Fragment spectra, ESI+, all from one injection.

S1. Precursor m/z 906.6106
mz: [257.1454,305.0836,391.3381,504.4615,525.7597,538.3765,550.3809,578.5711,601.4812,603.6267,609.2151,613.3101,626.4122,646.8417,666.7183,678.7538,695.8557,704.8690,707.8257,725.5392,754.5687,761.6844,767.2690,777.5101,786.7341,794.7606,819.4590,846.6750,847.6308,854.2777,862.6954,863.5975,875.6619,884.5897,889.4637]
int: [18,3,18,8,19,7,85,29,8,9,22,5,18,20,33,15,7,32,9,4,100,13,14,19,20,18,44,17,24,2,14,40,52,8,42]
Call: Best ion formula, uncertain: C47H89NO13P+. Another ion of the same compound would help confirm this. Retention 1115 s.

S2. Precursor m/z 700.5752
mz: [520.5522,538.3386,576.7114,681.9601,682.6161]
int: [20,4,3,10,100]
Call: Best ion formula, uncertain: C40H78NO8+. Some main peaks are unassigned, so the spectrum may be mixed. Retention 1151 s.

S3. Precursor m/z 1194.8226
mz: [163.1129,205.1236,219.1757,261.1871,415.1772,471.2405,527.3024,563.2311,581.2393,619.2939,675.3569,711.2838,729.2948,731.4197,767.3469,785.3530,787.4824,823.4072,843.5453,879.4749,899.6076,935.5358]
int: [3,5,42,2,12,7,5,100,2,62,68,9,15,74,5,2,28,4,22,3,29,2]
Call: Best ion formula, uncertain: C73H112NO12+. Estimated probability 0.35. Retention 1136 s.
Fragment ions: 205.1236 C13H17O2+; 219.1757 C15H23O+; 415.1772 C23H27O7+; 471.2405 C27H35O7+; 675.3569 C40H51O9+; 729.2948 C41H45O12+; 731.4197 C44H59O9+; 787.4824 C48H67O9+; 843.5453 C52H75O9+; 899.6076 C56H83O9+

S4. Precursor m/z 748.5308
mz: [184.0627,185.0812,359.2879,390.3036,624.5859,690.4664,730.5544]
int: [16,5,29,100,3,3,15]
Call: Composition C43H75NO7P+; not identified further. Likely class: Glycerophospholipids. This scan alone may not settle the call. Estimated probability 0.95. Retention 1154 s.
Fragment ions: 185.0812 C9H13O4+; 390.3036 C24H40NO3+

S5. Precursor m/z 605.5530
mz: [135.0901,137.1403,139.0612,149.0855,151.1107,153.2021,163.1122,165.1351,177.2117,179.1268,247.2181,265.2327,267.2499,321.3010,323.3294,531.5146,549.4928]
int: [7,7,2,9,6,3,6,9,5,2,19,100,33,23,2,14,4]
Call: Composition C39H73O4+; not identified further. This scan alone may not settle the call. Some main peaks are unassigned, so the spectrum may be mixed. Retention 1140 s.

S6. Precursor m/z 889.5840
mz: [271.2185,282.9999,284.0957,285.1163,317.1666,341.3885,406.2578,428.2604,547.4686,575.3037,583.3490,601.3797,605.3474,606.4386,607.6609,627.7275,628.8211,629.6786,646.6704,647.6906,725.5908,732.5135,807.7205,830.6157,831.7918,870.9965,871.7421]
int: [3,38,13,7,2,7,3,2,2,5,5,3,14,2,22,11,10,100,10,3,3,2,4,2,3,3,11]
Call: Best ion formula, uncertain: C47H86O13P+. This scan alone may not settle the call. Some main peaks are unassigned, so the spectrum may be mixed. Retention 1119 s.

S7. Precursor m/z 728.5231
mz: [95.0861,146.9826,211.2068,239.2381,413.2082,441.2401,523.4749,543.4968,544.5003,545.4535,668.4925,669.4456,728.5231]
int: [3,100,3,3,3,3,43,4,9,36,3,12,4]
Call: Likely formula C38H76NO8P ([M+Na]+, ion C38H76NNaO8P+). Estimated probability 0.90. Retention 1110 s.
Fragment ions: 146.9826 C2H5NaO4P+; 523.4749 C33H63O4+; 728.5231 C38H76NNaO8P+ (precursor)

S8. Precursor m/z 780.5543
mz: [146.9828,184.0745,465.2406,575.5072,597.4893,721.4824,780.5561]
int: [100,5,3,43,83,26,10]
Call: Likely formula C42H80NO8P ([M+Na]+, ion C42H80NNaO8P+). Likely class: Glycerophospholipids. Estimated probability 0.83. Retention 1150 s.
Fragment ions: 146.9828 C2H5NaO4P+; 575.5072 C37H67O4+; 721.4824 C39H71NaO8P+ loss of C3H9N; 780.5561 C42H80NNaO8P+ (precursor)

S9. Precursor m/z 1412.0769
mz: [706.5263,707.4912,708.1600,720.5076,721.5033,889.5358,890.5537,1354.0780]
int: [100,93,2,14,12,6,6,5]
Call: Best ion formula, uncertain: C76H153N2O16P2+. Another ion of the same compound would help confirm this. Some main peaks are unassigned, so the spectrum may be mixed. Retention 1103 s.

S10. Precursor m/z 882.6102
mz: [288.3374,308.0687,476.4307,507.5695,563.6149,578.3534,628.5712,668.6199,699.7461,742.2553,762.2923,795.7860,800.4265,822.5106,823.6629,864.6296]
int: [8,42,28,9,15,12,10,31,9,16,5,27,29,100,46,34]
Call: Best ion formula, uncertain: C45H89NO13P+. Another ion of the same compound would help confirm this. Some main peaks are unassigned, so the spectrum may be mixed. Retention 1137 s.

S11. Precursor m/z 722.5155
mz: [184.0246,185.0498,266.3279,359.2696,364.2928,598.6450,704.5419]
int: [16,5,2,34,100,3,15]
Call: Best ion formula, uncertain: C41H73NO7P+. This scan alone may not settle the call. Some main peaks are unassigned, so the spectrum may be mixed. Retention 1142 s.

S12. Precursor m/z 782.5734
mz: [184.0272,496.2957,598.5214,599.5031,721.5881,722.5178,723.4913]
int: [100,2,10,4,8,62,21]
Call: Best ion formula, uncertain: C44H81NO8P+. Retention 1132 s.

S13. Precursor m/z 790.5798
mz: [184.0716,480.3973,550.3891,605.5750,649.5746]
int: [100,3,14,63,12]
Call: Best ion formula, uncertain: C46H81NO7P+. This scan alone may not settle the call. Retention 1158 s.

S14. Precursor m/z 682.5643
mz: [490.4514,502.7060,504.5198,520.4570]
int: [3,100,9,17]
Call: Composition C40H76NO7+; not identified further. This scan alone may not settle the call. Some main peaks are unassigned, so the spectrum may be mixed. Retention 1154 s.

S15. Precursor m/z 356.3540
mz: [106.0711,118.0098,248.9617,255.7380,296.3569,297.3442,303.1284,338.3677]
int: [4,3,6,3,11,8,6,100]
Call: Best ion formula, uncertain: C22H46NO2+. Some main peaks are unassigned, so the spectrum may be mixed. Retention 1146 s.

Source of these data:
Sample origin: Homo sapiens
Mass spectrometer: LTQ Orbitrap Velos
Run details: material: cells; time: 48 h; strain: HEK293T
Project: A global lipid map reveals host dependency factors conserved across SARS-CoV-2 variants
